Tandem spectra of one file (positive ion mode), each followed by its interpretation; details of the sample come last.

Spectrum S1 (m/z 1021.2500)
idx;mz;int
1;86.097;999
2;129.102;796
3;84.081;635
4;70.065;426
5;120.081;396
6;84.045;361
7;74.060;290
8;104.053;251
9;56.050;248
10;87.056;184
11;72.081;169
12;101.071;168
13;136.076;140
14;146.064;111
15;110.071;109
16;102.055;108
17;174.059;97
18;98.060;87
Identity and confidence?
Fragments with one fitting formula: 136.076 C8H10NO+, 129.102 C6H13N2O+, 120.081 C8H10N+, 110.071 C5H8N3+, 102.055 C4H8NO2+, 101.071 C4H9N2O+, 98.060 C5H8NO+, 87.056 C3H7N2O+, 86.097 C5H12N+, 84.081 C5H10N+, 84.045 C4H6NO+, 74.060 C3H8NO+, 72.081 C4H10N+, 70.065 C4H8N+, 56.050 C3H6N+. Elutes at 5.5 min.

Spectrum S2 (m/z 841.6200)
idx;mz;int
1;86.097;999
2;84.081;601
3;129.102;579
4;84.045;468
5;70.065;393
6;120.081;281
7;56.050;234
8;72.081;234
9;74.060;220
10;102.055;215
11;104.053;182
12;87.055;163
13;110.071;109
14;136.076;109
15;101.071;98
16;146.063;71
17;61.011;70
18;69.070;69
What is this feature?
Fragments with one fitting formula: 136.076 C8H10NO+, 129.102 C6H13N2O+, 120.081 C8H10N+, 110.071 C5H8N3+, 102.055 C4H8NO2+, 101.071 C4H9N2O+, 87.055 C3H7N2O+, 86.097 C5H12N+, 84.081 C5H10N+, 84.045 C4H6NO+, 74.060 C3H8NO+, 72.081 C4H10N+, 70.065 C4H8N+, 69.070 C5H9+, 56.050 C3H6N+. Elutes at 5.4 min.

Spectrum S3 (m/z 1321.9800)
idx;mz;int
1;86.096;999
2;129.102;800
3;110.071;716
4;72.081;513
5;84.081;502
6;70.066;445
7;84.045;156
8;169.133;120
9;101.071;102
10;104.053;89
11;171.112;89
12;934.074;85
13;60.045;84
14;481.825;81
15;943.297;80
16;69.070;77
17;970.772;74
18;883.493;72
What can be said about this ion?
Fragments with one fitting formula: 169.133 C9H17N2O+, 129.102 C6H13N2O+, 110.071 C5H8N3+, 101.071 C4H9N2O+, 86.096 C5H12N+, 84.081 C5H10N+, 84.045 C4H6NO+, 72.081 C4H10N+, 70.066 C4H8N+, 69.070 C5H9+, 60.045 C2H6NO+. Elutes at 3.9 min.

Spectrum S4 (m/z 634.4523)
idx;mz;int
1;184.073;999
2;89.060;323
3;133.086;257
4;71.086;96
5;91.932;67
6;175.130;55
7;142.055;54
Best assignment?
Fragments with one fitting formula: 133.086 C6H13O3+, 89.060 C4H9O2+, 71.086 C5H11+. Elutes at 6.7 min.

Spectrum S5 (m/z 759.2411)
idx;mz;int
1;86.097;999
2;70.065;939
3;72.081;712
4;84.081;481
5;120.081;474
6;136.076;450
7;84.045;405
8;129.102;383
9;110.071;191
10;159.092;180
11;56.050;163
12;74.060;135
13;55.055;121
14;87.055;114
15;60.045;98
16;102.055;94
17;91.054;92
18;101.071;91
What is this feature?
Ranked ion formulas (unconfirmed): C27H43N4O21+, score 0.86. If right, neutral C27H42N4O21, [M+H]+. Assuming C27H43N4O21+: fragment formulas: 159.092 C10H11N2+, 136.076 C8H10NO+, 129.102 C6H13N2O+, 120.081 C8H10N+, 110.071 C5H8N3+, 102.055 C4H8NO2+, 101.071 C4H9N2O+, 91.054 C7H7+, 87.055 C3H7N2O+, 86.097 C5H12N+, 84.081 C5H10N+, 84.045 C4H6NO+, 74.060 C3H8NO+, 72.081 C4H10N+, 70.065 C4H8N+, 60.045 C2H6NO+, 56.050 C3H6N+, 55.055 C4H7+. Elutes at 4.8 min.

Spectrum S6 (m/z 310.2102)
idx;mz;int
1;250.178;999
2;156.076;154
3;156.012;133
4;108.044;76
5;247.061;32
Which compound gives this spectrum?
Fragments with one fitting formula: 108.044 C6H6NO+. Elutes at 3.7 min.

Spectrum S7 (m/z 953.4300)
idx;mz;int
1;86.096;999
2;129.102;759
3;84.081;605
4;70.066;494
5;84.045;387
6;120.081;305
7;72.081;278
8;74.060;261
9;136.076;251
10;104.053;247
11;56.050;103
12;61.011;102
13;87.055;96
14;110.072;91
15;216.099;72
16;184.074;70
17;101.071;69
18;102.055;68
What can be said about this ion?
Fragments with one fitting formula: 136.076 C8H10NO+, 129.102 C6H13N2O+, 120.081 C8H10N+, 110.072 C5H8N3+, 102.055 C4H8NO2+, 101.071 C4H9N2O+, 87.055 C3H7N2O+, 86.096 C5H12N+, 84.081 C5H10N+, 84.045 C4H6NO+, 74.060 C3H8NO+, 72.081 C4H10N+, 70.066 C4H8N+, 56.050 C3H6N+. Elutes at 6.4 min.

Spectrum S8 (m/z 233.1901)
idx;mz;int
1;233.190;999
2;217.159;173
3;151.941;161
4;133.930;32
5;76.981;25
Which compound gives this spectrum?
Tentative composition C16H25O+. Elutes at 8.3 min.

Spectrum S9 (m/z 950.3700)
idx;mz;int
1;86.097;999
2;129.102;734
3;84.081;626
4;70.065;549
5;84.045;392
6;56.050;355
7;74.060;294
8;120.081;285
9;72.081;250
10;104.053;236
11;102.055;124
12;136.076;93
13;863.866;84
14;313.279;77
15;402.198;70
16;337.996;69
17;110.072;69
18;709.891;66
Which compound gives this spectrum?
Fragments with one fitting formula: 136.076 C8H10NO+, 129.102 C6H13N2O+, 120.081 C8H10N+, 110.072 C5H8N3+, 102.055 C4H8NO2+, 86.097 C5H12N+, 84.081 C5H10N+, 84.045 C4H6NO+, 74.060 C3H8NO+, 72.081 C4H10N+, 70.065 C4H8N+, 56.050 C3H6N+. Elutes at 4.5 min.

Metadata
Organism or sample type: Mus musculus
Mass spectrometer: Q Exactive
Preparation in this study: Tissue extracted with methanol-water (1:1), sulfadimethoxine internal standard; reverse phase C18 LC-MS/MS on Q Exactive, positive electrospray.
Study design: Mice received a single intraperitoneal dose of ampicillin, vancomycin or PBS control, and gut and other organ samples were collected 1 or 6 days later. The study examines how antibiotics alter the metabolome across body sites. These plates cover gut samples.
Extract: methanol-water (1:1)
Method: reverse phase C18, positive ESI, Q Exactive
Study: ABX 3D Mouse Plates 1-16
